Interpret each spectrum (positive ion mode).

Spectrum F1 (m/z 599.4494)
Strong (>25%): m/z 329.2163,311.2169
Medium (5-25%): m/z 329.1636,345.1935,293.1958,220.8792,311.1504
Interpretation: The ion is C32H64NaO8+. This ion alone may not settle the call. Much of the strong signal is not assigned to this ion. Observed at 4.4 min.

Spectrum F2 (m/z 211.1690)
Strong (>25%): m/z 95.0858 [C7H11+],81.0703 [C6H9+],69.0704 [C5H9+],67.0548 [C5H7+],109.1013 [C8H13+],83.0859 [C6H11+],57.0705 [C4H9+],55.0548 [C4H7+]
Medium (5-25%): m/z 97.1014 [C7H13+],175.1479 [C13H19+ loss of 2 H2O]
Interpretation: Likely the lipid FA 13:1;O (C13H24O3, [M+H-H2O]+). Observed at 4.5 min.

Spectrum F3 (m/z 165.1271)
Strong (>25%): m/z 165.1271 [precursor],147.1166 [C11H15+ loss of H2O],81.0703 [C6H9+ loss of C5H8O],95.0858 [C7H11+ loss of C4H6O],67.0548 [C5H7+ loss of C6H10O],121.1012 [C9H13+ loss of C2H4O],105.0701 [C8H9+ loss of C3H8O],119.0855 [C9H11+ loss of C2H6O],109.1013 [C8H13+ loss of C3H4O]
Medium (5-25%): m/z 91.0546 [C7H7+ loss of C4H10O]
Interpretation: C11H17O+; most likely C11H16O as [M+H]+. No structure assigned. Likely class: Organooxygen compounds. Observed at 4.4 min.
Ranked candidates for C11H16O [M+H]+: bicyclo[5.3.1]undec-7-en-2-one, O=C1CCCCC2=CCCC1C2: 0.10; none of these: 0.90

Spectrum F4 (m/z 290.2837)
Strong (>25%): m/z 290.2835 [precursor],91.0545 [C7H7+],198.2213 [C13H28N+ loss of C7H8],58.0657 [C3H8N+]
Interpretation: [M]+ of C20H36N; probably benzyl-dimethyl-undecylazanium, CCCCCCCCCCC[N+](C)(C)Cc1ccccc1 or a near isomer. Likely class: Benzene and substituted derivatives. Observed at 4.4 min.
Ranked candidates for C20H36N [M]+: benzyl-dimethyl-undecylazanium, CCCCCCCCCCC[N+](C)(C)Cc1ccccc1: 0.75; none of these: 0.25

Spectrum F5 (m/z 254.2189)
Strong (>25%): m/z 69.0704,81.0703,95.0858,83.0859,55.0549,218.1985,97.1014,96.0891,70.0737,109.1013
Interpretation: The ion is C16H29O2+. The selected precursor is its M+1 isotope peak. Observed at 4.4 min.

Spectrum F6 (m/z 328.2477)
Strong (>25%): m/z 74.0969 [C4H12N+],154.1224 [C9H16NO+],172.1330 [C9H18NO2+],328.2482 [precursor],141.0907 [C8H13O2+]
Medium (5-25%): m/z 95.0858 [C7H11+],99.0806 [C6H11O+],109.1013 [C8H13+],60.0449 [C2H6NO+],251.2005 [C16H27O2+ loss of C2H7NO2]
Interpretation: C18H34NO4+; most likely C18H33NO4 as [M+H]+. No structure assigned. Observed at 4.4 min.
Ranked candidates for C18H33NO4 [M+H]+: 10-nitrooleic acid, CCCCCCCCC(=CCCCCCCCC(=O)O)[N+](=O)[O-]: 0.15; 9-nitrooctadecenoic acid, CCCCCCCCC=C(CCCCCCCC(=O)O)[N+](=O)[O-]: 0.04; none of these: 0.81

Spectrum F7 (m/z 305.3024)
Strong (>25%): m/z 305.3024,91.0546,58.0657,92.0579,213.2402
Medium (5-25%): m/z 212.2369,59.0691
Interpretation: [M]+ of C21H38N; probably Benzododecinium, CCCCCCCCCCCC[N+](C)(C)Cc1ccccc1 or a near isomer. The selected precursor is its M+1 isotope peak. Observed at 4.5 min.

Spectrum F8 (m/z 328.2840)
Strong (>25%): m/z 74.0969 [C4H12N+],172.1329 [C9H18NO2+],154.1224 [C9H16NO+]
Medium (5-25%): m/z 141.0907 [C8H13O2+],95.0859 [C7H11+],60.0450 [C2H6NO+],81.0703 [C6H9+],109.1013 [C8H13+],99.0807 [C6H11O+],71.0860 [C5H11+]
Interpretation: C19H38NO3+; most likely C19H37NO3 as [M+H]+. No structure assigned. Observed at 4.4 min.

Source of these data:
Organism: Streptomyces sp.
Mass spectrometer: Q Exactive HF
Study design: Non-targeted metabolomics of extracts from Streptomyces isolates, intended for natural product discovery in a teaching class. Extracts of several isolates are compared with a media blank and a QC mix.
Study: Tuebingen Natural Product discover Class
